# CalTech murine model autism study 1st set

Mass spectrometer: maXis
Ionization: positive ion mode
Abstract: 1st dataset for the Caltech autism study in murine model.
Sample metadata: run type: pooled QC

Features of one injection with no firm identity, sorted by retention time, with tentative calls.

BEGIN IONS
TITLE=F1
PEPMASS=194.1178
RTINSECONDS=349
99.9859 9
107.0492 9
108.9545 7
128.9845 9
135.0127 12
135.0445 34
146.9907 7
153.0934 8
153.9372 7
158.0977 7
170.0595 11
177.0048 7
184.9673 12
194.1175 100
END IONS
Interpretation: Ion formula probably C11H16NO2+.

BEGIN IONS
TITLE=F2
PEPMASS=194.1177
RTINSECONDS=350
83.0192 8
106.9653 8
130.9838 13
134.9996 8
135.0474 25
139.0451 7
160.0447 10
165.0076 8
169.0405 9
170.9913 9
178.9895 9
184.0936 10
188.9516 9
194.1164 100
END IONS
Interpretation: Ion formula probably C11H16NO2+.

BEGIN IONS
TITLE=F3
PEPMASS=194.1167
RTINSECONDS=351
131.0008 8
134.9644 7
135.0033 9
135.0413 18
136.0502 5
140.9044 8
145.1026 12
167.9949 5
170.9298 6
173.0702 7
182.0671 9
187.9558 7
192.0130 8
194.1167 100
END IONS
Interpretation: Ion formula probably C11H16NO2+.

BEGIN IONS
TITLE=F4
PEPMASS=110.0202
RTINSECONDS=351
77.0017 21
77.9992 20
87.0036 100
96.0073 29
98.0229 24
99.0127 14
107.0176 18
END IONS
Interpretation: No confident formula. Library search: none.

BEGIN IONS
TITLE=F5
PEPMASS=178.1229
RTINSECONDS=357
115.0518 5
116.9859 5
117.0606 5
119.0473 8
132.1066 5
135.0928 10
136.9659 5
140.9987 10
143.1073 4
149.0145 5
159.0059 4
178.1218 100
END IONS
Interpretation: Ion formula probably C11H16NO+.

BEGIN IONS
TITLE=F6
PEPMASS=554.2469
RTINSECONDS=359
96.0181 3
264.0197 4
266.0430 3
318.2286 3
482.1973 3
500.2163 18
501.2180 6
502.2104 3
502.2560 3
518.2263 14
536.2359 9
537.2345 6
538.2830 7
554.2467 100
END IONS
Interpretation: Precursor loses H2O to 536.2359, 2 H2O to 518.2263, 3 H2O to 500.2163. Candidate ion formulas, none certain: C27H37N3NaO8+, score 0.18; C27H35F3N3O6+, score 0.11; C29H36N3O8+, score 0.10. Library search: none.

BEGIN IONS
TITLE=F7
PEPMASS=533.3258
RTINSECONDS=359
148.0052 13 C4H6NO3S+
209.1328 17 C16H17+
232.9300 12
319.0713 14 C12H17NO7S+•
338.2639 13
427.0053 13
462.2614 100
463.2704 22 C23H43O7S+
480.2787 24 C26H42NO5S+
481.2897 24 C22H45N2O7S+
485.5768 13
498.2930 45
516.3079 44
533.3299 30 C26H49N2O7S+ (precursor)
END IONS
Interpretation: Tentatively Taurocholic acid, CC(CCC(=O)NCCS(=O)(=O)O)C1CCC2C3C(O)CC4CC(O)CCC4(C)C3CC(O)C12C or a related isomer (C26H45NO7S, [M+NH4]+). Likely class: Steroids and steroid derivatives.
Possible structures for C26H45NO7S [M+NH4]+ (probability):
Taurocholic acid, CC(CCC(=O)NCCS(=O)(=O)O)C1CCC2C3C(O)CC4CC(O)CCC4(C)C3CC(O)C12C 0.21
CC(CCC(=O)NCCS(=O)(=O)O)C1CCC2C3(O)CCC4CC(O)CCC4(C)C3CC(O)C12C 0.12
CC(CCC(=O)NCCS(=O)(=O)O)C1CCC2C3CC(O)C4CC(O)CCC4(C)C3CC(O)C12C 0.10
CC1CC(O)CC2CC(O)C3C(CC(O)C4(C)C(C(C)CCC(=O)NCCS(=O)(=O)O)CCC34)C12 0.06
other 0.51

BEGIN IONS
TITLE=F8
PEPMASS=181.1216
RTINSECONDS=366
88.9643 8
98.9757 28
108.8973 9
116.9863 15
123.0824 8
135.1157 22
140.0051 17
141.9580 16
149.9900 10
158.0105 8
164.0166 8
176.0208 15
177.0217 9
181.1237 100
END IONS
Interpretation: Precursor loses CH2O2 to 135.1157. No confident formula. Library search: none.

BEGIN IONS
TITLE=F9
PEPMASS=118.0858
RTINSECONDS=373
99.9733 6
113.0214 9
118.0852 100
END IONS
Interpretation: Ion formula probably C5H12NO2+. A better scan would help confirm this.

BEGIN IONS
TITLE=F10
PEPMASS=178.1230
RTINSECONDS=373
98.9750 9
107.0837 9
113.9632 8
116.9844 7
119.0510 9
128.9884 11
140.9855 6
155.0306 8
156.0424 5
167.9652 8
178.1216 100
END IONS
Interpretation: Ion formula probably C11H16NO+. A better scan would help confirm this.

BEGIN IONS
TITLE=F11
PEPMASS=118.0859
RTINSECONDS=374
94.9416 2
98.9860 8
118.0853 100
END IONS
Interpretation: Ion formula probably C5H12NO2+. A better scan would help confirm this.

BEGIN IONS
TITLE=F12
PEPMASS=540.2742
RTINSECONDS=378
162.0252 3
179.0492 10
217.1628 8 C12H25OS+
233.1905 100 C16H25O+
234.1942 15
235.2020 3
308.0914 78
309.0933 8
310.0821 4
498.4956 12
498.9920 5
501.0009 3
508.0095 2
540.2755 7 C26H42N3O7S+ (precursor)
END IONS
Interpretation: Ion C26H42N3O7S+, likely [M+H]+ of C26H41N3O7S; structure open. Likely class: Carboxylic acids and derivatives. A better scan would help confirm this.

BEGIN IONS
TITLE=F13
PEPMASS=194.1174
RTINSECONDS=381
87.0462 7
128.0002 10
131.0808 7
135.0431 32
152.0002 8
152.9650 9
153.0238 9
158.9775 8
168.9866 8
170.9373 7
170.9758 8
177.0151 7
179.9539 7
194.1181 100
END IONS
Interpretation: Ion formula probably C11H16NO2+.

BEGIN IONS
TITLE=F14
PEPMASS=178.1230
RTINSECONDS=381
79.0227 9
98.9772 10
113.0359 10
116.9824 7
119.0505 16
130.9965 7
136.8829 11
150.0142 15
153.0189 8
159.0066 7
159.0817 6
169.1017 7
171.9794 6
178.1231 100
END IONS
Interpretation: Ion formula probably C11H16NO+. A better scan would help confirm this.

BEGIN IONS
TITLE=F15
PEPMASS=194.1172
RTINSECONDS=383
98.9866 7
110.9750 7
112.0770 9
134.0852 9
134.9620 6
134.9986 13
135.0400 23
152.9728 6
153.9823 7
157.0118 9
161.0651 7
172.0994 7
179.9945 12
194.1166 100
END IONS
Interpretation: Ion formula probably C11H16NO2+.

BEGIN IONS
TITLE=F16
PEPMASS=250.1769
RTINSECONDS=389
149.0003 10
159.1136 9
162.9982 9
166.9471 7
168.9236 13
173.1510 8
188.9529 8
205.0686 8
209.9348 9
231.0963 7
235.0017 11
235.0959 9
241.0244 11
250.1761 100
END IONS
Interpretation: Composition C13H25NNaO2+; not identified further. This ion alone may not settle the call.

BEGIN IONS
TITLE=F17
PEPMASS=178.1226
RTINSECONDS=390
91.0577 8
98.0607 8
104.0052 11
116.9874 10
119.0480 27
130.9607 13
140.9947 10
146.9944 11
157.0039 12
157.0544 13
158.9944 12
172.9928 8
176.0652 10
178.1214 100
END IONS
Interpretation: Ion C11H16NO+, likely [M+H]+ of C11H15NO; structure open.

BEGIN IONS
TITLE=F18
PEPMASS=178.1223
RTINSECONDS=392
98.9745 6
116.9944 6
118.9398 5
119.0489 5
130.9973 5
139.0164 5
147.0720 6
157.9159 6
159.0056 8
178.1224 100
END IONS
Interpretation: Ion formula probably C11H16NO+.

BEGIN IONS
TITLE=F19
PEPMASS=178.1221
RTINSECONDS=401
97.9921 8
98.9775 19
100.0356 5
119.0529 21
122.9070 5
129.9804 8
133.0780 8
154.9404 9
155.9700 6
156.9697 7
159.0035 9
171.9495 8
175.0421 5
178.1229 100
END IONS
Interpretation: Ion formula probably C11H16NO+. A better scan would help confirm this.

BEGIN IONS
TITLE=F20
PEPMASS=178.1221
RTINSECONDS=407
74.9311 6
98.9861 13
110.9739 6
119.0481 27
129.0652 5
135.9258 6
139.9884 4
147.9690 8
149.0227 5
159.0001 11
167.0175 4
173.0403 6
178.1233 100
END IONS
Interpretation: Ion formula probably C11H16NO+.

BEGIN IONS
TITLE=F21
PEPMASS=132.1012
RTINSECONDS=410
84.0427 6
86.0970 100 C5H12N+
87.1004 7
88.0066 8
88.0156 12
104.0091 17
111.0206 11
113.9609 21
119.0155 14
122.0200 11
127.9455 11
132.1041 44
END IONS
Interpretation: Ion C6H14NO2+, likely [M+H]+ of C6H13NO2; structure open. A better scan would help confirm this.
Possible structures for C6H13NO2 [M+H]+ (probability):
Isoleucine, CCC(C)C(N)C(=O)O 0.21
Leucine, CC(C)CC(N)C(=O)O 0.04
other 0.75

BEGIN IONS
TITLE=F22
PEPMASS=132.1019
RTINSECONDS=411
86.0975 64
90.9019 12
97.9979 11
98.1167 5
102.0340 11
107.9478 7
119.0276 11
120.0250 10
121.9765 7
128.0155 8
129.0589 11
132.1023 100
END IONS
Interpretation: Composition C6H14NO2+; not identified further.

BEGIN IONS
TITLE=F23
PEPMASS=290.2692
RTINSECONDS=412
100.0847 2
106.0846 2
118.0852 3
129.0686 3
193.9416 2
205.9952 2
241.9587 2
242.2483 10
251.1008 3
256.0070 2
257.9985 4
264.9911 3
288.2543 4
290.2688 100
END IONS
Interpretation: Ion formula probably C16H36NO3+.

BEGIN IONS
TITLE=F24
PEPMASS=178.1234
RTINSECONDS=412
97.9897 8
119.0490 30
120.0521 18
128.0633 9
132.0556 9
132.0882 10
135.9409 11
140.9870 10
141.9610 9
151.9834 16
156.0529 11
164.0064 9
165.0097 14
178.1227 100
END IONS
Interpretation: Ion formula probably C11H16NO+. A better scan would help confirm this.

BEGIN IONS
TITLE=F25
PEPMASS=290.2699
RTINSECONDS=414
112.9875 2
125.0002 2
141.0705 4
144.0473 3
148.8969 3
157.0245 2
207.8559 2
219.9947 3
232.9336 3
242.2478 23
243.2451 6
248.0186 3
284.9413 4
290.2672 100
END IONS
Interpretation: Ion formula probably C16H36NO3+. A better scan would help confirm this.

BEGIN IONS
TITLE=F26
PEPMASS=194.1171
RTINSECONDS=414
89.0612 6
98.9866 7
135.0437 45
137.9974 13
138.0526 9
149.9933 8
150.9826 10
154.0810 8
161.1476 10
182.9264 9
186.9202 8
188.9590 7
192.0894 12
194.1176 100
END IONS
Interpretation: Ion formula probably C11H16NO2+.

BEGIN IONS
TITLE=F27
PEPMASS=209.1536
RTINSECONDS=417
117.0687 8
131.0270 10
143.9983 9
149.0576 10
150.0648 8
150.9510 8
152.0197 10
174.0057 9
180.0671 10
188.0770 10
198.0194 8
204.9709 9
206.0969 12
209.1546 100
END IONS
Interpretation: Ion formula probably C13H21O2+. This spectrum alone may not be enough to confirm it.

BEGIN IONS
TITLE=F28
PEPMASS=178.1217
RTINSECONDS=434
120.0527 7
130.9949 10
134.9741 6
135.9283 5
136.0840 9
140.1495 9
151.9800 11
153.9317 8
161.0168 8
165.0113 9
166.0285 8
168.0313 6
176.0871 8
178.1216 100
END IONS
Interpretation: Ion formula probably C11H16NO+. A better scan would help confirm this.

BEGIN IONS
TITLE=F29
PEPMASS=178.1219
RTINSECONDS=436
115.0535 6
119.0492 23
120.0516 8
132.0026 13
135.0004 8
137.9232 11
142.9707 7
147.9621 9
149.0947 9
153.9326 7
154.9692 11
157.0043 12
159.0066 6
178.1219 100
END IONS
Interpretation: Ion formula probably C11H16NO+.
